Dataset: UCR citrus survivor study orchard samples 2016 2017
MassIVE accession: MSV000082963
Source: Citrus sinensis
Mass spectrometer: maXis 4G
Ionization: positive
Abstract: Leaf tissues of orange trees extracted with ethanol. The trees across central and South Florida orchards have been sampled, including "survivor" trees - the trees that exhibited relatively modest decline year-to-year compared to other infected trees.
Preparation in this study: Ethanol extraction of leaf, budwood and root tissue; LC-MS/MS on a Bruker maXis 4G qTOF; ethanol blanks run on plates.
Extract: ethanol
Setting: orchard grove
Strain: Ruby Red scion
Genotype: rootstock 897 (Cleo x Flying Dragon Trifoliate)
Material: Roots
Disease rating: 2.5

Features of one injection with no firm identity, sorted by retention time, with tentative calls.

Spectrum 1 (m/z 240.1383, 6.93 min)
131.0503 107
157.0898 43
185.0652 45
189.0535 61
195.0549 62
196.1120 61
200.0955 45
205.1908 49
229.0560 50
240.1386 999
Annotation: No annotation.

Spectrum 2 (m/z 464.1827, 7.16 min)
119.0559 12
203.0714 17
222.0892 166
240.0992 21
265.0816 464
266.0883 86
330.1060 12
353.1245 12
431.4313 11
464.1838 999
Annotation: Ranked ion formulas (unconfirmed): C25H26N3O6+ (score 0.11, explains 75%).

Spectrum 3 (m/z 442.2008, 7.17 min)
130.0638 42 (C9H8N+)
158.0593 127 (C10H8NO+)
182.1007 31
200.0592 35
200.1069 999 (C13H14NO+)
201.1095 123
229.0877 40
243.1092 60
320.0879 98 (C19H14NO4+)
421.1562 41
Annotation: Tentative composition C28H28NO4+.

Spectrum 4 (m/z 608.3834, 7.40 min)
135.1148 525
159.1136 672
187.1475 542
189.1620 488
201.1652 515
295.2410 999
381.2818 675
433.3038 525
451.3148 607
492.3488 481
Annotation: Not annotated.

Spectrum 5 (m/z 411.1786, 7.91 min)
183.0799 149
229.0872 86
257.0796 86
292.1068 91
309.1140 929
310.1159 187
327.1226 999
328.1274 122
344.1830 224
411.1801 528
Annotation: Ion formula C24H27O6+; adduct and structure open. A better scan would help confirm this.

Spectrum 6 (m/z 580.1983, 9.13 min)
284.0551 62 (C15H10NO5+)
308.0585 50
310.1092 130
323.0773 56
324.0851 59 (C18H14NO5+)
338.1035 300 (C19H16NO5+)
339.1047 71
355.2251 137
550.1490 34 (C32H24NO8+ loss of C2H6)
580.1961 999 (C34H30NO8+ precursor)
Annotation: Likely formula C34H29NO8 ([M+H]+, ion C34H30NO8+). A better scan would help confirm this.

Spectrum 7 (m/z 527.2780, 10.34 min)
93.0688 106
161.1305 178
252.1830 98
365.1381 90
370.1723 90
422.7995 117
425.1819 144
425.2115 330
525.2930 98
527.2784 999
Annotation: Ranked ion formulas (unconfirmed): C30H40KN4O2+ (score 0.64, explains 59%). If right, neutral C30H40N4O2, [M+K]+. Assuming C30H40KN4O2+: main product ions: 425.2115 C25H30KN4+, 425.1819 C27H30KO2+, 252.1830 C12H27KN3+, 161.1305 C12H17+, 93.0688 C7H9+.

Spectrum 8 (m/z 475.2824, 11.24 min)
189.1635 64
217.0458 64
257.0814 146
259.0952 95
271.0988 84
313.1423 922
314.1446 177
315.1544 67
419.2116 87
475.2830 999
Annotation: Ranked ion formulas (unconfirmed): C23H43N2O6S+ (score 0.10, explains 80%).
